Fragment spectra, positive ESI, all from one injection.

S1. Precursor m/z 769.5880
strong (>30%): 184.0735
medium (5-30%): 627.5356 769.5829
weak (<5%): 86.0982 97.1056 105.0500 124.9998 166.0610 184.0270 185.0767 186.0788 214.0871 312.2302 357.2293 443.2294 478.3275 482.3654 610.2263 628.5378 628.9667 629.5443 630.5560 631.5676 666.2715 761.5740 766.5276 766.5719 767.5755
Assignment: Probably SM 38:4;O3, C43H81N2O7P, as [M+H]+. RT 6.5 min.
Peak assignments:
- 184.0735: C5H15NO4P+
- 124.9998: C2H6O4P+

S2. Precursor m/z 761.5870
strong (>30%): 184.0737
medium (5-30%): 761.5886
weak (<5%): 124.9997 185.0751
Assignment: Probably PC 34:1, C42H82NO8P, as [M+H]+. What was isolated is the M+1 isotope of that ion. RT 6.5 min.

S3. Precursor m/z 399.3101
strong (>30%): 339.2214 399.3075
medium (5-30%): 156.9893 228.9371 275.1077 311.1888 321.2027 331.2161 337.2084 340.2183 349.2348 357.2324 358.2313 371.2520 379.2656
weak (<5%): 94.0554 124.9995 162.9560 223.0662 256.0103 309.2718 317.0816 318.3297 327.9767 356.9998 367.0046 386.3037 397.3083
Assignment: Tentative composition C21H44NaO5+. Another ion of the same compound would help confirm this. RT 6.6 min.

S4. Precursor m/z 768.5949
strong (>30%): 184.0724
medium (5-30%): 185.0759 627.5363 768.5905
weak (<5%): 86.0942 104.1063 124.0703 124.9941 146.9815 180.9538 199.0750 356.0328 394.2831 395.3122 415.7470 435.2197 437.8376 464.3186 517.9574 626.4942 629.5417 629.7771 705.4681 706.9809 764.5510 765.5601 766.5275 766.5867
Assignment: Probably PC O-36:4, C44H82NO7P, as [M+H]+. RT 6.1 min.
Peak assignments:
- 768.5905: C44H83NO7P+ (precursor)
- 627.5363: C41H71O4+
- 184.0724: C5H15NO4P+

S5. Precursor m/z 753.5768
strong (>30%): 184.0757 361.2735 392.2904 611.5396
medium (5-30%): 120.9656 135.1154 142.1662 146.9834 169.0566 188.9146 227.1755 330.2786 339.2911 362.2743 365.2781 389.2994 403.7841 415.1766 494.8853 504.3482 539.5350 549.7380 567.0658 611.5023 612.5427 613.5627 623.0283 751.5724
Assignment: No annotation. RT 6.2 min.

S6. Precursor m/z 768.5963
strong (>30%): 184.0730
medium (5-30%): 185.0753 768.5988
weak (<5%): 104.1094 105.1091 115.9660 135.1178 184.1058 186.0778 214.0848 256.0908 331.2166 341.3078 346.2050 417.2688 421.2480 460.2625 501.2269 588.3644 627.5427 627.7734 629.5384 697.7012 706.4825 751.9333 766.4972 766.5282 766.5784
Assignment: A weak lead: PC O-36:4, C44H82NO7P, [M+H]+. RT 6.4 min.
Peak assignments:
- 768.5988: C44H83NO7P+ (precursor)
- 184.0730: C5H15NO4P+

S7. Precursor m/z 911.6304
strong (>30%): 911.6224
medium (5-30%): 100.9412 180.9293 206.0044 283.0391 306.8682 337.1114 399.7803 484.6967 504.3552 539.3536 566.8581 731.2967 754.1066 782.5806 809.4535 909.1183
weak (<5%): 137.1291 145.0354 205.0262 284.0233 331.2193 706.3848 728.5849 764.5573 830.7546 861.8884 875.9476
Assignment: Tentative composition C45H92NaO16+. Another ion of the same compound would help confirm this. RT 6.2 min.

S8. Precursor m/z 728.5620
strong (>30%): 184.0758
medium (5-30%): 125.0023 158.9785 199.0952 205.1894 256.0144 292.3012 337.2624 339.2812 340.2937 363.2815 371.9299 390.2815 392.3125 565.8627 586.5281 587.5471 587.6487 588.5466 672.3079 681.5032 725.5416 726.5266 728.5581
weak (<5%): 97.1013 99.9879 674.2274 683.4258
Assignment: Tentative composition C41H79NO7P+. Class: Glycerophospholipids. RT 6.2 min.
Peak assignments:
- 728.5581: C41H79NO7P+ (precursor)
- 588.5466: C35H75NO3P+
- 586.5281: C35H73NO3P+
- 390.2815: C27H36NO+
- 292.3012: C20H38N+
- 199.0952: C10H15O4+
- 184.0758: C12H10NO+
- 97.1013: C7H13+

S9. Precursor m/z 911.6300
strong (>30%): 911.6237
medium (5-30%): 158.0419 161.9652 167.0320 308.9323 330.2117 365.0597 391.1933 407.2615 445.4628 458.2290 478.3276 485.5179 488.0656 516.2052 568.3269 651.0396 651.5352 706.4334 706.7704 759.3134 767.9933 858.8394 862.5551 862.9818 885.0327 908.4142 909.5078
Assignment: Composition C45H92NaO16+; not identified further. Another ion of the same compound would help confirm this. RT 6.2 min.

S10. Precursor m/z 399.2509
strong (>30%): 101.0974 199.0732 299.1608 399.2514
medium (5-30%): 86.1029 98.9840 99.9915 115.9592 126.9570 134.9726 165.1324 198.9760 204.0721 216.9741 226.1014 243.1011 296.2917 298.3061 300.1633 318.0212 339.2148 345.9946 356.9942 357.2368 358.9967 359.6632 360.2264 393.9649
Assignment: Tentatively Tri(butoxyethyl)phosphate, CCCCOCCOP(=O)(OCCOCCCC)OCCOCCCC or a related isomer (C18H39O7P, [M+H]+). Class: Organic phosphoric acids and derivatives. RT 6.0 min.
Structure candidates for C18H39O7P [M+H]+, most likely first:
- Tri(butoxyethyl)phosphate, CCCCOCCOP(=O)(OCCOCCCC)OCCOCCCC: 0.55
- tris[1-(2-methylpropoxy)ethyl] phosphate, CC(C)COC(C)OP(=O)(OC(C)OCC(C)C)OC(C)OCC(C)C: 0.16
- not listed: 0.29
Peak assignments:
- 399.2514: C18H40O7P+ (precursor)
- 299.1608: C12H28O6P+
- 243.1011: C8H20O6P+
- 199.0732: C6H16O5P+
- 101.0974: C6H13O+
- 98.9840: H4O4P+

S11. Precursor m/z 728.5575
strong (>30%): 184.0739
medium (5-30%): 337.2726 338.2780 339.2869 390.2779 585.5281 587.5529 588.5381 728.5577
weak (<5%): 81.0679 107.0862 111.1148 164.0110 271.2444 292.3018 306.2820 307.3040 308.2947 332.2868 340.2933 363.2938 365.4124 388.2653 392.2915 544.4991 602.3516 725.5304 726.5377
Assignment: Tentative composition C41H79NO7P+. Class: Glycerophospholipids. RT 6.5 min.
Peak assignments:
- 728.5577: C41H79NO7P+ (precursor)
- 588.5381: C38H70NO3+
- 587.5529: C36H76O3P+
- 585.5281: C39H69O3+
- 392.2915: C20H43NO4P+
- 339.2869: C21H39O3+
- 337.2726: C21H37O3+
- 292.3018: C20H38N+
- 184.0739: C5H15NO4P+

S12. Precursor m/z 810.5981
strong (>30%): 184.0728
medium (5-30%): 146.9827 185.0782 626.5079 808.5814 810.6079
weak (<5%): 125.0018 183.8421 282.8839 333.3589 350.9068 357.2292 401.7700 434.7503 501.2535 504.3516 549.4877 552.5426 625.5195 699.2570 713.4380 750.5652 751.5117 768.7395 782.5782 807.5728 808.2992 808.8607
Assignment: Ion C46H85NO8P+, likely [M+H]+ of C46H84NO8P; structure open. Class: Glycerophospholipids. RT 6.5 min.
Peak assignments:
- 810.6079: C46H85NO8P+ (precursor)
- 626.5079: C33H73NO7P+
- 184.0728: C5H15NO4P+

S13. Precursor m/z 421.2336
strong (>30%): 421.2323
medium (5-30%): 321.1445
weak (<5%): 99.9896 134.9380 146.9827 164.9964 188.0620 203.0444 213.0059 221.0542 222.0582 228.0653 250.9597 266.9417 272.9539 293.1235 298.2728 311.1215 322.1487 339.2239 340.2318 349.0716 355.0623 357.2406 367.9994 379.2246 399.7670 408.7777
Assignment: Tentatively Tri(butoxyethyl)phosphate, CCCCOCCOP(=O)(OCCOCCCC)OCCOCCCC (C18H39O7P, [M+Na]+). Class: Organic phosphoric acids and derivatives. RT 5.9 min.
Structure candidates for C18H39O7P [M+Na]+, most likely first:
- Tri(butoxyethyl)phosphate, CCCCOCCOP(=O)(OCCOCCCC)OCCOCCCC: 0.69
- not listed: 0.31
Peak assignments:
- 421.2323: C18H39NaO7P+ (precursor)
- 357.2406: C16H38O6P+ (loss of C2HNaO)
- 321.1445: C12H27NaO6P+
- 311.1215: C10H25NaO7P+
- 221.0542: C6H15NaO5P+
- 203.0444: C6H13NaO4P+
- 146.9827: C2H5NaO4P+

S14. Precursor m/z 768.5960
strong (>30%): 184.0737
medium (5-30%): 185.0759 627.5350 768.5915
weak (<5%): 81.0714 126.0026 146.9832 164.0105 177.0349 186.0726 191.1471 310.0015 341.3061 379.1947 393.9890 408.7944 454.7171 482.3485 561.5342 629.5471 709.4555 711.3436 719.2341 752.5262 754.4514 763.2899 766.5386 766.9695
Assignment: Tentative composition C44H83NO7P+. A better scan would help confirm this. RT 6.4 min.
Peak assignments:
- 768.5915: C44H83NO7P+ (precursor)
- 627.5350: C41H71O4+
- 341.3061: C21H41O3+
- 184.0737: C5H15NO4P+
- 146.9832: C4H4O4P+

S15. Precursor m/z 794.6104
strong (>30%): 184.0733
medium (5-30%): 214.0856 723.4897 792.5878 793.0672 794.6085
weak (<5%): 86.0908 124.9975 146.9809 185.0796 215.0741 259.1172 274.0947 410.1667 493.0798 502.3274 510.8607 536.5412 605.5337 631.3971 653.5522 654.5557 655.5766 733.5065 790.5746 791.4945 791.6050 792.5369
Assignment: Ion C46H85NO7P+, likely [M+H]+ of C46H84NO7P; structure open. Class: Glycerophospholipids. RT 6.5 min.
Peak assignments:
- 794.6085: C46H85NO7P+ (precursor)
- 536.5412: C35H70NO2+
- 184.0733: C5H15NO4P+

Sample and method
MS platform: impact
Sample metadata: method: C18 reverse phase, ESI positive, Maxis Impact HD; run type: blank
Title: Malawi Legume Study
Keywords: Stool, metabolomics
